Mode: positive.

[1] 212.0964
41.0382: 0.518 = C3H5+,
42.0332: 0.043 = C2H4N+,
44.0490: 0.152 = C2H6N+,
45.0332: 0.452 = C2H5O+,
46.0649: 0.082 = C2H8N+,
56.0488: 0.036,
57.0568: 0.037,
58.0649: 1.000 = C3H8N+ dimethyliminium,
59.0487: 0.114 = C3H7O+,
68.0491: 0.045 = C4H6N+,
70.0653: 0.129 = C4H8N+,
72.0806: 0.226 = C4H10N+,
83.0597: 0.036,
88.0752: 0.118 = C4H10NO+,
95.0598: 0.046,
96.0673: 0.034,
109.0753: 0.032,
123.0093: 0.033
Annotation: [M]+ of C7H18NO4S, probably C[N+](C)(CCO)CCCS(=O)(=O)[O-]. Class: Organic sulfonic acids and derivatives. Estimated probability 0.81. RT 5.7 min.
Chance of each structure for C7H17NO4S [M]+: C[N+](C)(CCO)CCCS(=O)(=O)[O-] 81% | not listed 19%

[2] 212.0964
41.0384: 0.102 = C3H5+,
45.0331: 0.122 = C2H5O+,
46.0650: 0.057 = C2H8N+,
58.0650: 0.101 = C3H8N+,
59.0488: 0.121 = C3H7O+,
70.0653: 0.019 = C4H8N+,
72.0803: 0.269 = C4H10N+,
88.0755: 0.043 = C4H10NO+,
89.0593: 0.038 = C4H9O2+,
90.0913: 0.360 = C4H12NO+,
109.0744: 0.028,
110.0703: 0.049,
123.0109: 0.371 = C3H7O3S+,
124.0863: 0.056,
168.0689: 0.148 = C5H14NO3S+,
184.0965: 0.075,
194.0807: 0.032,
212.0952: 1.000 = precursor
Annotation: Composition C7H18NO4S+; not identified further. Class: Organic sulfonic acids and derivatives. Estimated probability 1.00. RT 6.8 min.
Chance of each structure for C7H17NO4S [M+H]+: C[N+](C)(CCO)CCCS(=O)(=O)[O-] 30% | not listed 70%

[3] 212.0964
41.0383: 0.151 = C3H5+,
45.0337: 0.120 = C2H5O+,
46.0650: 0.051 = C2H8N+,
58.0651: 0.111 = C3H8N+,
59.0490: 0.063 = C3H7O+,
70.0646: 0.014,
72.0807: 0.233 = C4H10N+,
88.0758: 0.048 = C4H10NO+,
89.0592: 0.034 = C4H9O2+,
90.0913: 0.400 = C4H12NO+,
109.0757: 0.065,
110.0710: 0.019,
123.0108: 0.323 = C3H7O3S+,
124.0861: 0.029,
166.0955: 0.024,
168.0688: 0.197 = C5H14NO3S+,
184.0979: 0.043,
212.0953: 1.000 = precursor
Annotation: Composition C7H18NO4S+; not identified further. Class: Organic sulfonic acids and derivatives. Estimated probability 1.00. RT 6.3 min.
Chance of each structure for C7H17NO4S [M+H]+: C[N+](C)(CCO)CCCS(=O)(=O)[O-] 30% | not listed 70%

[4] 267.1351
41.0383: 0.105 = C3H5+,
43.0173: 0.113 = C2H3O+,
55.0533: 0.034,
56.0493: 0.077 = C3H6N+,
57.0692: 0.051 = C4H9+,
60.0444: 0.054 = C2H6NO+,
67.0541: 0.230 = C5H7+,
69.0689: 0.035,
74.0229: 0.073 = C2H4NO2+,
81.0439: 0.039,
82.0643: 0.038,
84.0805: 1.000 = C5H10N+,
85.0643: 0.072 = C5H9O+,
96.0442: 0.293 = C5H6NO+,
98.9845: 0.067,
123.0776: 0.039,
196.9653: 0.166,
223.9755: 0.084
Annotation: Ion formula probably C13H19N2O4+. Class: Carboxylic acids and derivatives. Estimated probability 0.82. RT 5.8 min.

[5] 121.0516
43.0287: 0.021,
52.0178: 0.035 = C3H2N+,
67.0289: 0.118 = C3H3N2+,
94.0399: 0.486 = C4H4N3+,
121.0508: 1.000 = precursor
Annotation: [M+H]+ of C5H4N4, probably Purine, c1ncc2nc[nH]c2n1. Estimated probability 0.86. RT 5.7 min.
Chance of each structure for C5H4N4 [M+H]+: Purine, c1ncc2nc[nH]c2n1 86% | not listed 14%

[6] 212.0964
41.0381: 0.402 = C3H5+,
42.0330: 0.037,
44.0493: 0.147 = C2H6N+,
45.0330: 0.395 = C2H5O+,
46.0654: 0.089 = C2H8N+,
56.0491: 0.039,
57.0568: 0.035,
58.0650: 1.000 = C3H8N+ dimethyliminium,
59.0488: 0.057 = C3H7O+,
70.0647: 0.123 = C4H8N+,
72.0804: 0.161 = C4H10N+,
81.0438: 0.039,
83.0597: 0.043,
88.0752: 0.114 = C4H10NO+,
95.0597: 0.041,
96.0676: 0.036,
110.0702: 0.033,
123.0108: 0.044 = C3H7O3S+
Annotation: [M]+ of C7H18NO4S, probably C[N+](C)(CCO)CCCS(=O)(=O)[O-]. Class: Organic sulfonic acids and derivatives. Estimated probability 0.81. RT 6.7 min.
Chance of each structure for C7H17NO4S [M]+: C[N+](C)(CCO)CCCS(=O)(=O)[O-] 81% | not listed 19%

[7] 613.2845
126.0217: 0.217 = C2H8NO3S+,
159.1166: 0.035,
199.1478: 0.049 = C15H19+,
208.0636: 0.116 = C7H14NO4S+,
209.1322: 0.074,
211.1479: 0.026,
213.1636: 0.065 = C16H21+,
227.1428: 0.126 = C16H19O+,
227.1789: 0.061 = C17H23+,
229.1584: 0.024,
241.1946: 0.042 = C18H25+,
295.2056: 0.024,
319.2421: 0.215 = C24H31+,
337.2529: 0.551 = C24H33O+,
352.1577: 0.025,
462.2676: 1.000 = C22H40NO9+,
463.2697: 0.032,
480.2778: 0.032
Annotation: [M+NH4]+ of C26H45NO10S2; a weak lead is 3-Sulfocholyltaurine, CC(CCC(=O)NCCS(=O)(=O)O)C1CCC2C3C(O)CC4CC(OS(=O)(=O)O)CCC4(C)C3CC(O)C12C or something close to it. Class: Steroids and steroid derivatives. Estimated probability 0.53. RT 7.3 min.
Chance of each structure for C26H45NO10S2 [M+NH4]+: 3-Sulfocholyltaurine, CC(CCC(=O)NCCS(=O)(=O)O)C1CCC2C3C(O)CC4CC(OS(=O)(=O)O)CCC4(C)C3CC(O)C12C 30% | CC(CCC(=O)NCCS(=O)(=O)O)C1CCC2C3C(OS(=O)(=O)O)CC4CC(O)CCC4(C)C3CC(O)C12C 10% | not listed 60%

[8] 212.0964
41.0381: 0.603 = C3H5+,
42.0332: 0.066 = C2H4N+,
44.0493: 0.144 = C2H6N+,
45.0332: 0.305 = C2H5O+,
46.0649: 0.094 = C2H8N+,
56.0494: 0.044 = C3H6N+,
57.0570: 0.027,
58.0649: 1.000 = C3H8N+ dimethyliminium,
59.0492: 0.080 = C3H7O+,
68.0487: 0.048 = C4H6N+,
70.0651: 0.130 = C4H8N+,
72.0807: 0.204 = C4H10N+,
82.0536: 0.024,
83.0594: 0.053,
88.0753: 0.136 = C4H10NO+,
95.0603: 0.025,
96.0674: 0.026,
123.0109: 0.040 = C3H7O3S+
Annotation: [M]+ of C7H18NO4S, probably C[N+](C)(CCO)CCCS(=O)(=O)[O-]. Class: Organic sulfonic acids and derivatives. Estimated probability 0.81. RT 6.2 min.
Chance of each structure for C7H17NO4S [M]+: C[N+](C)(CCO)CCCS(=O)(=O)[O-] 81% | not listed 19%

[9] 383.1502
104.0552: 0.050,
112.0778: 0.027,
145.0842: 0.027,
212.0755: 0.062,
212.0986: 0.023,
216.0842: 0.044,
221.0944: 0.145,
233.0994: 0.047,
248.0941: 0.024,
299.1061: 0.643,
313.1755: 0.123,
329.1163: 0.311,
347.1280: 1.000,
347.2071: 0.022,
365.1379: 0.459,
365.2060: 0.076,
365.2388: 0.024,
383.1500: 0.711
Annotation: Neutral losses: H2O to 365.1379, 3 H2O to 329.1163, C6H10O5 to 221.0944. RT 6.1 min.

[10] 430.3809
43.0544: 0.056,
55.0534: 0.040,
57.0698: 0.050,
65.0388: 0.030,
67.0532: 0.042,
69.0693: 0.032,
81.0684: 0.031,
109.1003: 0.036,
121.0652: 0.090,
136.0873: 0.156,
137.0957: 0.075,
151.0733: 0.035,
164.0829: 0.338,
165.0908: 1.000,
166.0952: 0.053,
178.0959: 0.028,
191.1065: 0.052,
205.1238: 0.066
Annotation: By mass alone: 165.0908 C10H13O2+, 137.0957 C9H13O+, 57.0698 C4H9+, 43.0544 C3H7+. RT 7.0 min.

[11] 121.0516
43.0288: 0.018,
52.0180: 0.033 = C3H2N+,
67.0290: 0.136 = C3H3N2+,
94.0399: 0.491 = C4H4N3+,
121.0509: 1.000 = precursor
Annotation: [M+H]+ of C5H4N4, probably Purine, c1ncc2nc[nH]c2n1. Estimated probability 0.86. RT 5.7 min.
Chance of each structure for C5H4N4 [M+H]+: Purine, c1ncc2nc[nH]c2n1 86% | not listed 14%

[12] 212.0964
41.0382: 0.512 = C3H5+,
42.0335: 0.040 = C2H4N+,
44.0489: 0.128 = C2H6N+,
45.0328: 0.406 = C2H5O+,
46.0645: 0.070 = C2H8N+,
56.0494: 0.046 = C3H6N+,
58.0647: 1.000 = C3H8N+ dimethyliminium,
59.0488: 0.064 = C3H7O+,
68.0493: 0.031,
70.0644: 0.111 = C4H8N+,
72.0805: 0.206 = C4H10N+,
81.0438: 0.030,
88.0751: 0.098 = C4H10NO+,
95.0601: 0.096,
96.0678: 0.059,
97.0749: 0.025,
109.0757: 0.025,
123.0099: 0.044 = C3H7O3S+
Annotation: [M]+ of C7H18NO4S, probably C[N+](C)(CCO)CCCS(=O)(=O)[O-]. Class: Organic sulfonic acids and derivatives. Estimated probability 0.81. RT 5.8 min.
Chance of each structure for C7H17NO4S [M]+: C[N+](C)(CCO)CCCS(=O)(=O)[O-] 81% | not listed 19%

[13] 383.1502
104.0531: 0.038,
182.0642: 0.050,
193.1324: 0.041 = C11H17N2O+,
204.0695: 0.023,
212.0750: 0.062,
212.0888: 0.035,
216.0852: 0.027,
221.0961: 0.115 = C8H17N2O3S+,
230.0845: 0.026,
233.0956: 0.040,
266.1045: 0.025,
299.1058: 0.721 = C13H19N2O4S+,
311.1061: 0.069 = C14H19N2O4S+,
329.1169: 0.325 = C14H21N2O5S+,
347.1268: 1.000 = C14H23N2O6S+,
365.1375: 0.538 = C14H25N2O7S+,
365.2050: 0.035,
383.1485: 0.855 = precursor
Annotation: Ion formula probably C14H27N2O8S+. Estimated probability 0.64. RT 5.7 min.
Chance of each structure for C14H26N2O8S [M+H]+: CSCCC(NCC(=O)C(O)C(O)C(O)CO)C(=O)NC(C)C(=O)O (in silico) 11% | not listed 89%

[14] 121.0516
40.0182: 0.006,
43.0287: 0.013,
52.0182: 0.029 = C3H2N+,
67.0289: 0.118 = C3H3N2+,
94.0400: 0.512 = C4H4N3+,
121.0510: 1.000 = precursor
Annotation: [M+H]+ of C5H4N4, probably Purine, c1ncc2nc[nH]c2n1. Estimated probability 0.86. RT 6.3 min.
Chance of each structure for C5H4N4 [M+H]+: Purine, c1ncc2nc[nH]c2n1 86% | not listed 14%

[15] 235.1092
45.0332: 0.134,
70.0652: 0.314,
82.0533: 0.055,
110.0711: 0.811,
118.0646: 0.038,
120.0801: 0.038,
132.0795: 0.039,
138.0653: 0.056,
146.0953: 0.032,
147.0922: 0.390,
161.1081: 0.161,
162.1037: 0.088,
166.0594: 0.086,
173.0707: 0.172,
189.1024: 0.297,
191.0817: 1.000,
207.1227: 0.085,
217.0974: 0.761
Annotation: Neutral losses: H2O to 217.0974, CH2O2 to 189.1024, C2H2O3 to 161.1081. By mass alone: 70.0652 C4H8N+, 45.0332 C2H5O+. Often a marker: 70.0652 (proline immonium); isomers are possible. RT 7.3 min.

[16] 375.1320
43.0173: 0.037,
57.0327: 0.050 = C3H5O+,
59.0491: 0.039,
61.0278: 0.027,
69.0327: 0.033,
73.0280: 0.117 = C3H5O2+,
85.0276: 0.072 = C4H5O2+,
97.0280: 0.293 = C5H5O2+,
115.0386: 0.118 = C5H7O3+,
172.0851: 0.035,
243.0871: 1.000 = C12H11N4O2+,
244.0890: 0.042,
256.0944: 0.028,
285.0985: 0.270 = C14H13N4O3+,
339.1083: 0.148 = C17H15N4O4+,
345.1154: 0.036,
357.1198: 0.404 = C17H17N4O5+,
375.1299: 0.775 = precursor
Annotation: C17H19N4O6+; most likely C17H18N4O6 as [M+H]+. No structure assigned. Class: Pteridines and derivatives. Estimated probability 0.98. RT 7.4 min.
Chance of each structure for C17H18N4O6 [M+H]+: Vitamin B2 aldehyde, Cc1cc2nc3c(=O)[nH]c(=O)nc-3n(CC(O)C(O)C(O)C=O)c2cc1C 30% | Cc1cc2nc3c(=O)[nH]c(=O)nc-3n(CC3OC(O)C(O)C3O)c2cc1C 14% | not listed 56%

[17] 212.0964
41.0384: 0.167 = C3H5+,
45.0332: 0.165 = C2H5O+,
46.0653: 0.077 = C2H8N+,
58.0649: 0.109 = C3H8N+,
59.0487: 0.101 = C3H7O+,
70.0655: 0.031 = C4H8N+,
72.0807: 0.279 = C4H10N+,
88.0750: 0.041 = C4H10NO+,
89.0598: 0.060 = C4H9O2+,
90.0911: 0.321 = C4H12NO+,
96.0689: 0.032,
109.0760: 0.061,
110.0713: 0.026,
123.0106: 0.419 = C3H7O3S+,
124.0868: 0.035,
168.0687: 0.169 = C5H14NO3S+,
184.0965: 0.055,
212.0952: 1.000 = precursor
Annotation: Composition C7H18NO4S+; not identified further. Class: Organic sulfonic acids and derivatives. Estimated probability 1.00. RT 6.2 min.
Chance of each structure for C7H17NO4S [M+H]+: C[N+](C)(CCO)CCCS(=O)(=O)[O-] 30% | not listed 70%

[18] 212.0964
41.0382: 0.177 = C3H5+,
45.0331: 0.214 = C2H5O+,
46.0648: 0.070 = C2H8N+,
58.0645: 0.088 = C3H8N+,
59.0485: 0.064 = C3H7O+,
72.0804: 0.238 = C4H10N+,
88.0755: 0.047 = C4H10NO+,
89.0594: 0.065 = C4H9O2+,
90.0911: 0.382 = C4H12NO+,
96.0684: 0.027,
109.0759: 0.091,
114.0539: 0.018 = C5H8NO2+,
123.0106: 0.368 = C3H7O3S+,
124.0865: 0.043,
166.0543: 0.019,
168.0690: 0.193 = C5H14NO3S+,
184.0968: 0.046,
212.0949: 1.000 = precursor
Annotation: Composition C7H18NO4S+; not identified further. Class: Organic sulfonic acids and derivatives. Estimated probability 1.00. RT 5.8 min.
Chance of each structure for C7H17NO4S [M+H]+: C[N+](C)(CCO)CCCS(=O)(=O)[O-] 30% | not listed 70%

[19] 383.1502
56.0493: 0.105 = C3H6N+,
81.0337: 0.191 = C5H5O+,
104.0524: 0.523 = C4H10NS+,
168.0659: 0.317 = C8H10NO3+,
182.0635: 0.315 = C9H12NOS+,
193.1335: 0.267 = C11H17N2O+,
198.0755: 0.104 = C9H12NO4+,
212.0733: 0.357,
216.0872: 0.320 = C9H14NO5+,
221.0947: 0.138 = C8H17N2O3S+,
230.0850: 0.215 = C10H16NO3S+,
233.0954: 0.145 = C9H17N2O3S+,
248.0929: 0.178,
299.1067: 1.000,
311.1043: 0.158,
329.1176: 0.500,
347.1273: 0.940 = C14H23N2O6S+,
365.1394: 0.148
Annotation: C14H27N2O8S+; most likely C14H26N2O8S as [M+H]+. No structure assigned. Class: Carboxylic acids and derivatives. Estimated probability 0.96. RT 6.1 min.
Chance of each structure for C14H26N2O8S [M+H]+: CSCCC(NCC(=O)C(O)C(O)C(O)CO)C(=O)NC(C)C(=O)O (in silico) 9% | CSCCC(NC(=O)C(C)NCC(=O)C(O)C(O)C(O)CO)C(=O)O (in silico) 3% | not listed 88%

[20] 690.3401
70.0636: 0.023,
213.1231: 1.000 = C10H17N2O3+,
311.1052: 0.015,
326.2057: 0.045,
329.1169: 0.022,
347.1287: 0.028,
394.1789: 0.036,
424.1894: 0.115 = C20H30N3O5S+,
442.2014: 0.039,
460.2109: 0.067 = C20H34N3O7S+,
478.2221: 0.090,
528.2846: 0.040,
606.2953: 0.112 = C29H44N5O7S+,
618.2925: 0.030,
636.3053: 0.160 = C30H46N5O8S+,
654.3181: 0.016,
672.3266: 0.128 = C30H50N5O10S+,
690.3387: 0.099 = precursor
Annotation: C30H52N5O11S+; most likely C30H51N5O11S as [M+H]+. No structure assigned. A better scan would help confirm this. Estimated probability 0.85. RT 7.4 min.
Chance of each structure for C30H51N5O11S [M+H]+: CSCCC(NCC(=O)C(O)C(O)C(O)CO)C(=O)NC(C)C(=O)NC(CC(C)C)C(=O)N1CCCC1C(=O)N1CCCC1C(=O)O (in silico) 16% | not listed 84%

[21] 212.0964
41.0383: 0.120 = C3H5+,
45.0333: 0.147 = C2H5O+,
46.0647: 0.090 = C2H8N+,
58.0649: 0.112 = C3H8N+,
59.0484: 0.093 = C3H7O+,
70.0649: 0.029 = C4H8N+,
72.0808: 0.288 = C4H10N+,
86.0964: 0.023 = C5H12N+,
88.0754: 0.049 = C4H10NO+,
89.0593: 0.028 = C4H9O2+,
90.0913: 0.389 = C4H12NO+,
109.0758: 0.064,
110.0713: 0.044,
123.0111: 0.398 = C3H7O3S+,
124.0874: 0.064,
168.0681: 0.169 = C5H14NO3S+,
184.0972: 0.066,
212.0951: 1.000 = precursor
Annotation: Composition C7H18NO4S+; not identified further. Class: Organic sulfonic acids and derivatives. Estimated probability 1.00. RT 6.7 min.
Chance of each structure for C7H17NO4S [M+H]+: C[N+](C)(CCO)CCCS(=O)(=O)[O-] 30% | not listed 70%

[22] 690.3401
116.0710: 0.006,
213.1228: 0.194 = C10H17N2O3+,
326.2079: 0.010,
347.1276: 0.007,
424.1921: 0.017 = C16H30N3O10+,
460.2116: 0.022,
478.2226: 0.024 = C28H32NO6+,
528.2818: 0.026,
606.2936: 0.052,
618.2948: 0.010,
636.3061: 0.068 = C30H46N5O8S+,
637.3055: 0.008,
654.3148: 0.020 = C30H48N5O9S+,
672.3278: 0.246 = C30H50N5O10S+,
690.3378: 1.000 = precursor
Annotation: C30H52N5O11S+; most likely C30H51N5O11S as [M+H]+. No structure assigned. A better scan would help confirm this. Estimated probability 0.85. RT 7.3 min.
Chance of each structure for C30H51N5O11S [M+H]+: CSCCC(NCC(=O)C(O)C(O)C(O)CO)C(=O)NC(C)C(=O)NC(CC(C)C)C(=O)N1CCCC1C(=O)N1CCCC1C(=O)O (in silico) 16% | not listed 84%

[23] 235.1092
45.0328: 0.066 = C2H5O+,
56.0492: 0.104 = C3H6N+,
70.0649: 0.489 = C4H8N+,
77.0386: 0.063 = C6H5+,
81.0441: 0.188 = C4H5N2+,
82.0526: 0.419,
83.0597: 0.323 = C4H7N2+,
91.0538: 0.167 = C7H7+,
93.0446: 0.261 = C5H5N2+,
110.0711: 1.000,
116.0492: 0.216 = C8H6N+,
118.0649: 0.384 = C8H8N+,
120.0799: 0.059 = C8H10N+,
131.0708: 0.070 = C6H11O3+,
145.0755: 0.181 = C9H9N2+,
146.0835: 0.075,
147.0911: 0.160 = C9H11N2+,
161.1082: 0.056
Annotation: Ion formula probably C12H15N2O3+. A better scan would help confirm this. Estimated probability 0.82. RT 7.3 min.

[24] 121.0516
43.0281: 0.015,
52.0173: 0.032 = C3H2N+,
67.0290: 0.138 = C3H3N2+,
69.0428: 0.006,
94.0400: 0.445 = C4H4N3+,
94.0765: 0.007,
121.0507: 1.000 = precursor
Annotation: [M+H]+ of C5H4N4, probably Purine, c1ncc2nc[nH]c2n1. Estimated probability 0.86. RT 7.4 min.
Chance of each structure for C5H4N4 [M+H]+: Purine, c1ncc2nc[nH]c2n1 86% | not listed 14%

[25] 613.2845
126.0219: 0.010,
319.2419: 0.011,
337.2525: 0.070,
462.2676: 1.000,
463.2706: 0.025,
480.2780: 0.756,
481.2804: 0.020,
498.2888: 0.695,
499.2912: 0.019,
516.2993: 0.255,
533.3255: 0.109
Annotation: [M+NH4]+ of C26H45NO10S2; a weak lead is 3-Sulfocholyltaurine, CC(CCC(=O)NCCS(=O)(=O)O)C1CCC2C3C(O)CC4CC(OS(=O)(=O)O)CCC4(C)C3CC(O)C12C or something close to it. RT 7.3 min.

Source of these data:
Species: Mus musculus
MS platform: Agilent 6545 series quadrupole
Run details: time: day 14; material: feces; strain: C57BL/6; mouse group: C
Data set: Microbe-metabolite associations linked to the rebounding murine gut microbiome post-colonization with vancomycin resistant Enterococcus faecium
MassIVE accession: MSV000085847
